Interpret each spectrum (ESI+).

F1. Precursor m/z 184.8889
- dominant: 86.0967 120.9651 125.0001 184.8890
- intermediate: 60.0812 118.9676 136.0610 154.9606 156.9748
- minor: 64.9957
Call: Likely inorganic or metal-containing ion. This scan alone may not settle the call. Estimated probability 0.78. Eluted at 9.0 min.

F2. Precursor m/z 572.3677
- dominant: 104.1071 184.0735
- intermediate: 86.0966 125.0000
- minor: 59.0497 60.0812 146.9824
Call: Tentatively the lipid LPC 22:4 (C30H54NO7P, [M+H]+). Estimated probability 0.52. Eluted at 6.4 min.
Fragment ions: 59.0497: C3H7O+ | 60.0812: C3H10N+ | 86.0966: C5H12N+ | 104.1071: C5H14NO+ | 125.0000: C2H6O4P+ | 184.0735: C5H15NO4P+

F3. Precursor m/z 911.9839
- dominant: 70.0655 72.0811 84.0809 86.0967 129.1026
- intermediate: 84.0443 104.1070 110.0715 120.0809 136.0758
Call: Fragments with one fitting formula: 136.0758 C8H10NO+, 129.1026 C6H13N2O+, 120.0809 C8H10N+, 110.0715 C5H8N3+, 104.1070 C5H14NO+, 86.0967 C5H12N+, 84.0809 C5H10N+, 84.0443 C4H6NO+, 72.0811 C4H10N+, 70.0655 C4H8N+. Possible markers: 120.0809 (phenylalanine immonium), 86.0967 (leucine or isoleucine immonium), 84.0809 (lysine or pipecolate immonium). Formula: undetermined. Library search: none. Eluted at 6.3 min.

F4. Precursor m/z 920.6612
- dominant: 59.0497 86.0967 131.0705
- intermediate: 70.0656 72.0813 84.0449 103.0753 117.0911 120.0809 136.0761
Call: Fragments with one fitting formula: 136.0761 C8H10NO+, 131.0705 C6H11O3+, 120.0809 C8H10N+, 117.0911 C6H13O2+, 86.0967 C5H12N+, 84.0449 C4H6NO+, 72.0813 C4H10N+, 70.0656 C4H8N+, 59.0497 C3H7O+. Possible markers: 86.0967 (leucine or isoleucine immonium), 70.0656 (proline immonium). Formula: undetermined. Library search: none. Eluted at 6.6 min.

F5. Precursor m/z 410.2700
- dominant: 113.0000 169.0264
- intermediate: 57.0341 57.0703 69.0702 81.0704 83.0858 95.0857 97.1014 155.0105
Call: Fragments with one fitting formula: 97.1014 C7H13+, 95.0857 C7H11+, 83.0858 C6H11+, 81.0704 C6H9+, 69.0702 C5H9+, 57.0703 C4H9+, 57.0341 C3H5O+. Formula: undetermined. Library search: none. Eluted at 7.3 min.

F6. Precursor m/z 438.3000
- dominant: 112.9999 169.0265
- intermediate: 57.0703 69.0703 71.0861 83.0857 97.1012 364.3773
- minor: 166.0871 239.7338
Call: Fragments with one fitting formula: 97.1012 C7H13+, 83.0857 C6H11+, 71.0861 C5H11+, 69.0703 C5H9+, 57.0703 C4H9+. Ranked ion formulas (unconfirmed): C21H45NO6P+ 0.13. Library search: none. Eluted at 8.6 min.

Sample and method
Species: Mus musculus
Acquired on: Q Exactive
Preparation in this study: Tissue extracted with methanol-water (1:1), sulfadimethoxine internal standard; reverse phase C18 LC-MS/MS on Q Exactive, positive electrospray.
Material: caecum
Method: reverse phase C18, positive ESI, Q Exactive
Extract: methanol-water (1:1)
Data set: ABX 3D Mouse Plates 1-16
Keywords: 3DMouse
Accession: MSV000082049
